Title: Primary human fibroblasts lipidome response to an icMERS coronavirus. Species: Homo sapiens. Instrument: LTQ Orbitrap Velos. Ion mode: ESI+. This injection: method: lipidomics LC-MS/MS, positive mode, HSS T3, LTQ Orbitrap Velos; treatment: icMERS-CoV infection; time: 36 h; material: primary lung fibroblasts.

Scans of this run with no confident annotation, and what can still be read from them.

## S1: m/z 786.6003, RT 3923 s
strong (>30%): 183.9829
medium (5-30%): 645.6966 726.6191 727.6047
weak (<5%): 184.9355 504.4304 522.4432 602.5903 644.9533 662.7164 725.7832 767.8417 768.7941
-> Best ion formula, uncertain: C44H85NO8P+. This scan alone may not settle the call. Some main peaks are unassigned, so the spectrum may be mixed.

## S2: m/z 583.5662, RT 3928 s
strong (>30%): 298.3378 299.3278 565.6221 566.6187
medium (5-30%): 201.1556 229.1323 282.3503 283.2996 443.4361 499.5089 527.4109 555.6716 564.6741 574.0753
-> Best ion formula, uncertain: C37H75O4+. This scan alone may not settle the call. Some main peaks are unassigned, so the spectrum may be mixed.

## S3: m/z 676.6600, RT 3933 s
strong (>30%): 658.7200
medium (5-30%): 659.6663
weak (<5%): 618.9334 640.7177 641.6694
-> Best ion formula, uncertain: C44H86NO3+. Some main peaks are unassigned, so the spectrum may be mixed.

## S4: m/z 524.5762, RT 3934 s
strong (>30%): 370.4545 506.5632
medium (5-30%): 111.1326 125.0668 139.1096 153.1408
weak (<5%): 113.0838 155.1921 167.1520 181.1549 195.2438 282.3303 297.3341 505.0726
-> Best ion formula, uncertain: C35H74NO+.

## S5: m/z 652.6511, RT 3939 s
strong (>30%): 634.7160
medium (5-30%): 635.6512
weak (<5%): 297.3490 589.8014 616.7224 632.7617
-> Reads as inorganic or metal-containing ion.

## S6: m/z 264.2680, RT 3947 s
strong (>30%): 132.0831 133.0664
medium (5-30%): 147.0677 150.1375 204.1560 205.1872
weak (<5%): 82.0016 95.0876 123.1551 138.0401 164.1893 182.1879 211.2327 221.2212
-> Best ion formula, uncertain: C18H34N+. May be an in-source fragment. Some main peaks are unassigned, so the spectrum may be mixed.

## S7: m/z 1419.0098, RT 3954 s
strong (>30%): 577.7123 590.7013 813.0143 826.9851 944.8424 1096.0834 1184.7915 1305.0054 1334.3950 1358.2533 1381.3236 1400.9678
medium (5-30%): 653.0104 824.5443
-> Best ion formula, uncertain: C77H146NO17P2+. This scan alone may not settle the call.

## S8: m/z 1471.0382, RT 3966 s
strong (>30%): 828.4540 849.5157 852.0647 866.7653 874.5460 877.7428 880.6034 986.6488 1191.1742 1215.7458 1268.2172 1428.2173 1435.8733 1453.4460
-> Best ion formula, uncertain: C81H150NO17P2+.
